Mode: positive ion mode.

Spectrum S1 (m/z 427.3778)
101.060  508 = C5H9O2+ | 111.044  1000 = C6H7O2+ | 129.055  652 = C6H9O3+ | 152.819  34 | 221.073  30 | 256.088  34 | 265.030  28 | 269.214  40 | 271.893  33 | 279.965  29 | 301.208  35 | 393.153  41 | 403.195  39 | 409.380  29
ID: Ion C26H51O4+, likely [M+H]+ of C26H50O4; structure open. Likely class: Fatty Acyls. Estimated probability 0.98. Eluted at 5.3 min.
Possible structures for C26H50O4 [M+H]+ (probability): bis(8-methylnonyl) hexanedioate, CC(C)CCCCCCCOC(=O)CCCCC(=O)OCCCCCCCC(C)C 0.21; didecyl hexanedioate, CCCCCCCCCCOC(=O)CCCCC(=O)OCCCCCCCCCC 0.08; bis(5-methyl-2-propan-2-ylhexyl) hexanedioate, CC(C)CCC(COC(=O)CCCCC(=O)OCC(CCC(C)C)C(C)C)C(C)C 0.03; something else 0.68

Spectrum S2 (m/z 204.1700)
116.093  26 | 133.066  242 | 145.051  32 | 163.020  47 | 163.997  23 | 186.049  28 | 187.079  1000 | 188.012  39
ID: The ion is C9H22N3O2+. A better scan would help confirm this. Some main peaks are unassigned, so the spectrum may be mixed. Eluted at 5.4 min.

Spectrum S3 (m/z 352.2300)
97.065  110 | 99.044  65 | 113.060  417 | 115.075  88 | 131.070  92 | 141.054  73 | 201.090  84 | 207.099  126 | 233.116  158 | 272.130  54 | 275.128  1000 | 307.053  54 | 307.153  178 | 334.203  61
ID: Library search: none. Formula: undetermined. Fragments with one fitting formula: 113.060 C6H9O2+, 97.065 C6H9O+. Eluted at 5.6 min.

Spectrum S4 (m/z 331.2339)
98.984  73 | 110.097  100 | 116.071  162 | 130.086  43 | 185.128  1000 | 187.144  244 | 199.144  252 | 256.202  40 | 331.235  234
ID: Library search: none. Candidate ion formulas, none certain: C15H31N4O4+ (score 0.69, explains 92%). If right, neutral C15H30N4O4, [M+H]+. Assuming C15H31N4O4+: fragment formulas: 256.202 C13H26N3O2+, 199.144 C10H19N2O2+, 187.144 C9H19N2O2+, 185.128 C9H17N2O2+, 130.086 C6H12NO2+, 116.071 C5H10NO2+, 110.097 C7H12N+. Eluted at 5.9 min.

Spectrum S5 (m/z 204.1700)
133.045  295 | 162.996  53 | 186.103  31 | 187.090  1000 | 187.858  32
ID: The ion is C9H22N3O2+. A better scan would help confirm this. Some main peaks are unassigned, so the spectrum may be mixed. Eluted at 6.5 min.

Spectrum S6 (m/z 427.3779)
101.060  735 = C5H9O2+ | 111.044  1000 = C6H7O2+ | 129.055  463 = C6H9O3+ | 288.715  36 | 389.473  47
ID: Ion C26H51O4+, likely [M+H]+ of C26H50O4; structure open. Likely class: Fatty Acyls. Estimated probability 0.99. Eluted at 6.5 min.
Possible structures for C26H50O4 [M+H]+ (probability): bis(8-methylnonyl) hexanedioate, CC(C)CCCCCCCOC(=O)CCCCC(=O)OCCCCCCCC(C)C 0.21; didecyl hexanedioate, CCCCCCCCCCOC(=O)CCCCC(=O)OCCCCCCCCCC 0.08; bis(5-methyl-2-propan-2-ylhexyl) hexanedioate, CC(C)CCC(COC(=O)CCCCC(=O)OCC(CCC(C)C)C(C)C)C(C)C 0.03; something else 0.68

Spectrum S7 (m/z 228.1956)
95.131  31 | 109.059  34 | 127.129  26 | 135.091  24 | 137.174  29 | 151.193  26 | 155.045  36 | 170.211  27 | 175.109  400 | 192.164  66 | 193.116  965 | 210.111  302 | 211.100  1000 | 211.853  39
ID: The ion is C13H26NO2+. A better scan would help confirm this. Some main peaks are unassigned, so the spectrum may be mixed. Eluted at 6.5 min.

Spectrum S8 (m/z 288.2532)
106.086  1000 = C4H12NO2+ | 177.068  48 | 178.071  165 | 227.201  366 = C14H27O2+ (C2H7NO lost) | 270.243  48 = C16H32NO2+ (H2O lost) | 288.253  151 = C16H34NO3+ precursor
ID: Likely Lauryl diethanolamide, CCCCCCCCCCCC(=O)N(CCO)CCO or a close isomer (C16H33NO3, [M+H]+). Likely class: Fatty Acyls. Estimated probability 0.83. Eluted at 6.7 min.
Possible structures for C16H33NO3 [M+H]+ (probability): Lauryl diethanolamide, CCCCCCCCCCCC(=O)N(CCO)CCO 0.43; something else 0.57

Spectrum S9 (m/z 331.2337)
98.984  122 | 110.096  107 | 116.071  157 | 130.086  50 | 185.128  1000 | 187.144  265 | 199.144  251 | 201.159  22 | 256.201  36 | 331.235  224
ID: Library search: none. Candidate ion formulas, none certain: C15H31N4O4+ (score 0.83, explains 85%). If right, neutral C15H30N4O4, [M+H]+. Assuming C15H31N4O4+: fragment formulas: 199.144 C10H19N2O2+, 187.144 C9H19N2O2+, 185.128 C9H17N2O2+, 130.086 C6H12NO2+, 116.071 C5H10NO2+, 110.096 C7H12N+. Eluted at 7.0 min.

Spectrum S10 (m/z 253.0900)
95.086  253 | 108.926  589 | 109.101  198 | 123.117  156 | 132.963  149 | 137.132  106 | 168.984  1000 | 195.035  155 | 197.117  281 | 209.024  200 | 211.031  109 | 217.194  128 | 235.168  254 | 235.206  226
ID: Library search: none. Formula: undetermined. Fragments with one fitting formula: 123.117 C9H15+, 109.101 C8H13+, 95.086 C7H11+. Eluted at 7.1 min.

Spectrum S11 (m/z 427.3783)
101.060  478 = C5H9O2+ | 111.044  1000 = C6H7O2+ | 129.055  574 = C6H9O3+ | 147.064  49 = C6H11O4+ | 231.111  30 | 249.736  29 | 269.212  40 = C16H29O3+ | 334.414  27 | 364.084  29 | 410.423  30 | 419.830  30
ID: Ion C26H51O4+, likely [M+H]+ of C26H50O4; structure open. Likely class: Fatty Acyls. Estimated probability 0.99. Eluted at 7.5 min.
Possible structures for C26H50O4 [M+H]+ (probability): bis(8-methylnonyl) hexanedioate, CC(C)CCCCCCCOC(=O)CCCCC(=O)OCCCCCCCC(C)C 0.21; didecyl hexanedioate, CCCCCCCCCCOC(=O)CCCCC(=O)OCCCCCCCCCC 0.08; bis(5-methyl-2-propan-2-ylhexyl) hexanedioate, CC(C)CCC(COC(=O)CCCCC(=O)OCC(CCC(C)C)C(C)C)C(C)C 0.03; something else 0.68

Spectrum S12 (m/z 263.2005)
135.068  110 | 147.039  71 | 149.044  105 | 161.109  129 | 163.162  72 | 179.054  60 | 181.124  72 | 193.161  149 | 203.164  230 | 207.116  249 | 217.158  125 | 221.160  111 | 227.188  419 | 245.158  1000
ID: The ion is C17H27O2+. A better scan would help confirm this. Some main peaks are unassigned, so the spectrum may be mixed. Eluted at 7.7 min.

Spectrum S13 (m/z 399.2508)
98.984  138 = H4O4P+ | 101.060  122 = C5H9O2+ | 101.096  187 = C6H13O+ | 111.044  155 = C6H7O2+ | 125.000  101 = C2H6O4P+ | 129.055  104 = C6H9O3+ | 143.010  319 = C2H8O5P+ | 199.073  1000 = C6H16O5P+ | 213.054  95 | 243.097  24 | 299.162  138 = C12H28O6P+
ID: Likely Tri(butoxyethyl)phosphate, CCCCOCCOP(=O)(OCCOCCCC)OCCOCCCC or a close isomer (C18H39O7P, [M+H]+). Likely class: Organic phosphoric acids and derivatives. Estimated probability 0.88. Eluted at 7.8 min.
Possible structures for C18H39O7P [M+H]+ (probability): Tri(butoxyethyl)phosphate, CCCCOCCOP(=O)(OCCOCCCC)OCCOCCCC 0.45; something else 0.55

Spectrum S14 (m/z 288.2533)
95.086  21 | 106.086  1000 = C4H12NO2+ | 177.067  49 | 178.071  163 | 227.200  438 = C14H27O2+ (C2H7NO lost) | 270.244  42 = C16H32NO2+ (H2O lost) | 288.251  58 = C16H34NO3+ precursor
ID: Likely Lauryl diethanolamide, CCCCCCCCCCCC(=O)N(CCO)CCO or a close isomer (C16H33NO3, [M+H]+). Estimated probability 0.83. Eluted at 7.8 min.
Possible structures for C16H33NO3 [M+H]+ (probability): Lauryl diethanolamide, CCCCCCCCCCCC(=O)N(CCO)CCO 0.43; something else 0.57

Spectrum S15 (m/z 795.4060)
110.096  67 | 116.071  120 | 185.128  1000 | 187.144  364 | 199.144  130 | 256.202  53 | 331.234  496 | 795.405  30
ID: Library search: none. Formula: undetermined. Fragments with one fitting formula: 116.071 C5H10NO2+, 110.096 C7H12N+. Eluted at 8.1 min.

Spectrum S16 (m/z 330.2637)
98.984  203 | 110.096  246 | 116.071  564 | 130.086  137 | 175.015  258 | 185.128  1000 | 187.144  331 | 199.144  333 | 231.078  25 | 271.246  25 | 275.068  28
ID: Tentative composition C18H36NO4+. Some main peaks are unassigned, so the spectrum may be mixed. Eluted at 8.1 min.

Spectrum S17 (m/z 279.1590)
95.086  1000 = C7H11+ | 107.086  156 = C8H11+ | 109.101  583 = C8H13+ | 121.101  166 = C9H13+ | 123.117  503 = C9H15+ | 135.117  191 = C10H15+ | 137.132  316 = C10H17+ | 149.023  877 = C8H5O3+ | 149.132  163 = C11H17+ | 177.054  344 = C10H9O3+ | 191.070  490 = C11H11O3+ (C5H12O lost) | 201.046  314 | 219.057  193 | 261.147  259 = C16H21O3+ (H2O lost)
ID: Ion C16H23O4+, likely [M+H]+ of C16H22O4; structure open. Likely class: Benzene and substituted derivatives. Estimated probability 0.92. Eluted at 8.6 min.
Possible structures for C16H22O4 [M+H]+ (probability): Dibutyl phthalate, CCCCOC(=O)c1ccccc1C(=O)OCCCC 0.30; Diisobutyl phthalate, CC(C)COC(=O)c1ccccc1C(=O)OCC(C)C 0.10; MEHP, CCCCC(CC)COC(=O)c1ccccc1C(=O)O 0.04; something else 0.56

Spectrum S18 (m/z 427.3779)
101.060  705 = C5H9O2+ | 111.044  1000 = C6H7O2+ | 128.101  36 | 129.054  378 = C6H9O3+ | 147.067  47 | 184.929  47 | 226.142  37 | 250.962  42 | 274.210  43 | 343.911  39 | 345.167  36 | 363.330  39 | 372.916  40
ID: Ion C26H51O4+, likely [M+H]+ of C26H50O4; structure open. Likely class: Fatty Acyls. Estimated probability 0.98. Eluted at 9.0 min.
Possible structures for C26H50O4 [M+H]+ (probability): bis(8-methylnonyl) hexanedioate, CC(C)CCCCCCCOC(=O)CCCCC(=O)OCCCCCCCC(C)C 0.21; didecyl hexanedioate, CCCCCCCCCCOC(=O)CCCCC(=O)OCCCCCCCCCC 0.08; bis(5-methyl-2-propan-2-ylhexyl) hexanedioate, CC(C)CCC(COC(=O)CCCCC(=O)OCC(CCC(C)C)C(C)C)C(C)C 0.03; something else 0.68

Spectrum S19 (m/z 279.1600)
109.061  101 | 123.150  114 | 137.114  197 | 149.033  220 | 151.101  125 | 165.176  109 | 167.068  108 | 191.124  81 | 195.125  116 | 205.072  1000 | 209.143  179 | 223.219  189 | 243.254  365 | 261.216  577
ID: Tentative composition C16H23O4+. A better scan would help confirm this. Some main peaks are unassigned, so the spectrum may be mixed. Eluted at 9.5 min.

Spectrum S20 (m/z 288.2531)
106.086  1000 = C4H12NO2+ | 177.067  40 | 178.071  117 | 227.200  368 = C14H27O2+ (C2H7NO lost) | 270.243  51 = C16H32NO2+ (H2O lost) | 288.253  244 = C16H34NO3+ precursor
ID: Likely Lauryl diethanolamide, CCCCCCCCCCCC(=O)N(CCO)CCO or a close isomer (C16H33NO3, [M+H]+). Estimated probability 0.83. Eluted at 9.6 min.
Possible structures for C16H33NO3 [M+H]+ (probability): Lauryl diethanolamide, CCCCCCCCCCCC(=O)N(CCO)CCO 0.43; something else 0.57

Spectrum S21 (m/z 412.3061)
95.086  44 = C7H11+ | 107.086  23 = C8H11+ | 109.101  64 = C8H13+ | 121.101  123 = C9H13+ | 123.117  23 = C9H15+ | 135.117  89 = C10H15+ | 144.102  40 = C7H14NO2+ | 145.050  27 = C6H9O4+ | 149.132  24 = C11H17+ | 191.179  217 = C14H23+ | 209.190  60 = C14H25O+ | 251.200  36 = C16H27O2+ | 353.233  22 = C20H33O5+ (C3H9N lost) | 412.306  1000 = C23H42NO5+ precursor
ID: Tentatively the lipid CAR 16:2;O (C23H41NO5, [M+H]+). Estimated probability 0.53. Eluted at 9.9 min.

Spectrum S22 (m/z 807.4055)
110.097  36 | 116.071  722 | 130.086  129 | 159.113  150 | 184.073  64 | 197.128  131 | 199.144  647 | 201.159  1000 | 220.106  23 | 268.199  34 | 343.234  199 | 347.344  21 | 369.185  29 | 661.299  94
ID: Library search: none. Formula: undetermined. Fragments with one fitting formula: 159.113 C7H15N2O2+, 130.086 C6H12NO2+, 116.071 C5H10NO2+. Eluted at 9.9 min.

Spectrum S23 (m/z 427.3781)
94.104  39 | 100.111  31 | 101.060  584 = C5H9O2+ | 111.044  1000 = C6H7O2+ | 129.055  675 = C6H9O3+ | 147.065  65 = C6H11O4+ | 246.905  29 | 272.763  29 | 289.721  28 | 300.855  35 | 301.952  32 | 304.792  28 | 367.146  33 | 406.162  28
ID: Ion C26H51O4+, likely [M+H]+ of C26H50O4; structure open. Likely class: Fatty Acyls. Estimated probability 0.99. Eluted at 10.3 min.
Possible structures for C26H50O4 [M+H]+ (probability): bis(8-methylnonyl) hexanedioate, CC(C)CCCCCCCOC(=O)CCCCC(=O)OCCCCCCCC(C)C 0.21; didecyl hexanedioate, CCCCCCCCCCOC(=O)CCCCC(=O)OCCCCCCCCCC 0.08; bis(5-methyl-2-propan-2-ylhexyl) hexanedioate, CC(C)CCC(COC(=O)CCCCC(=O)OCC(CCC(C)C)C(C)C)C(C)C 0.03; something else 0.68

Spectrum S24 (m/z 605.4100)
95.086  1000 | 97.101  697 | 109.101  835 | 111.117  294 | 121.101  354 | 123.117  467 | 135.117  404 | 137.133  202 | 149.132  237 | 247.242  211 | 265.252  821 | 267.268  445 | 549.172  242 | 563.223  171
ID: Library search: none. Formula: undetermined. Fragments with one fitting formula: 149.132 C11H17+, 137.133 C10H17+, 135.117 C10H15+, 123.117 C9H15+, 121.101 C9H13+, 111.117 C8H15+, 109.101 C8H13+, 97.101 C7H13+, 95.086 C7H11+. Eluted at 11.0 min.

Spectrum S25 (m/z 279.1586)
95.086  422 = C7H11+ | 107.086  121 = C8H11+ | 109.101  268 = C8H13+ | 121.101  134 = C9H13+ | 123.117  177 = C9H15+ | 135.117  125 = C10H15+ | 137.132  141 = C10H17+ | 149.023  1000 = C8H5O3+ | 173.133  107 = C13H17+ | 181.066  80 = C13H9O+ (C3H14O3 lost) | 201.046  269 | 219.058  145 | 243.210  90 | 261.221  119
ID: Ion C16H23O4+, likely [M+H]+ of C16H22O4; structure open. Estimated probability 0.96. Eluted at 11.2 min.
Possible structures for C16H22O4 [M+H]+ (probability): Dibutyl phthalate, CCCCOC(=O)c1ccccc1C(=O)OCCCC 0.30; Diisobutyl phthalate, CC(C)COC(=O)c1ccccc1C(=O)OCC(C)C 0.07; something else 0.63

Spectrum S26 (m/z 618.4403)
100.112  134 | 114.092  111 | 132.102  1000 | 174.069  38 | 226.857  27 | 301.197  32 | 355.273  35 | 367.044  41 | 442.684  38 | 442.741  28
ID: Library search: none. Formula: undetermined. Fragments with one fitting formula: 132.102 C6H14NO2+, 114.092 C6H12NO+, 100.112 C6H14N+. Eluted at 11.3 min.

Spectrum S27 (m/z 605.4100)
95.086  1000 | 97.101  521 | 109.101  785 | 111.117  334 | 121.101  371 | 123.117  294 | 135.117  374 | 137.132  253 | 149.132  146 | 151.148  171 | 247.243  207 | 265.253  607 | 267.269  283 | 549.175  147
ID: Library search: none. Formula: undetermined. Fragments with one fitting formula: 151.148 C11H19+, 149.132 C11H17+, 137.132 C10H17+, 135.117 C10H15+, 123.117 C9H15+, 121.101 C9H13+, 111.117 C8H15+, 109.101 C8H13+, 97.101 C7H13+, 95.086 C7H11+. Eluted at 12.1 min.

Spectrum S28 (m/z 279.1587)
95.086  110 = C7H11+ | 107.085  36 | 109.101  71 = C8H13+ | 119.086  33 | 121.101  51 = C9H13+ | 123.117  51 = C9H15+ | 135.117  42 = C10H15+ | 137.132  44 = C10H17+ | 147.117  57 = C11H15+ | 149.023  1000 = C8H5O3+ | 165.127  49 = C11H17O+ | 201.045  43 | 243.212  45 | 261.220  103
ID: Ion C16H23O4+, likely [M+H]+ of C16H22O4; structure open. Estimated probability 0.94. Eluted at 12.3 min.
Possible structures for C16H22O4 [M+H]+ (probability): Dibutyl phthalate, CCCCOC(=O)c1ccccc1C(=O)OCCCC 0.30; Diisobutyl phthalate, CC(C)COC(=O)c1ccccc1C(=O)OCC(C)C 0.07; MEHP, CCCCC(CC)COC(=O)c1ccccc1C(=O)O 0.05; something else 0.58

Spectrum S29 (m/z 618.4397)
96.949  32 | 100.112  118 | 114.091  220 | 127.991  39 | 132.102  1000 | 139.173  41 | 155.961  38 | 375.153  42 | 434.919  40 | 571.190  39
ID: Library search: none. Formula: undetermined. Fragments with one fitting formula: 132.102 C6H14NO2+, 114.091 C6H12NO+, 100.112 C6H14N+. Eluted at 12.4 min.

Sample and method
Source: Mus musculus
Mass spectrometer: LTQ Orbitrap Velos
Study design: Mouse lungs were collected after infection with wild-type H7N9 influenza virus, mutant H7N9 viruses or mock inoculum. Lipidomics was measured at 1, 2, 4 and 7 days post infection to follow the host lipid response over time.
Sample metadata: time: 1 days; method: lipidomics LC-MS/MS positive mode, LTQ Orbitrap Velos; material: lung
Project: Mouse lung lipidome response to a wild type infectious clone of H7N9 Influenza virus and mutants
Tags: omics, lipidomics, H7N9
Repository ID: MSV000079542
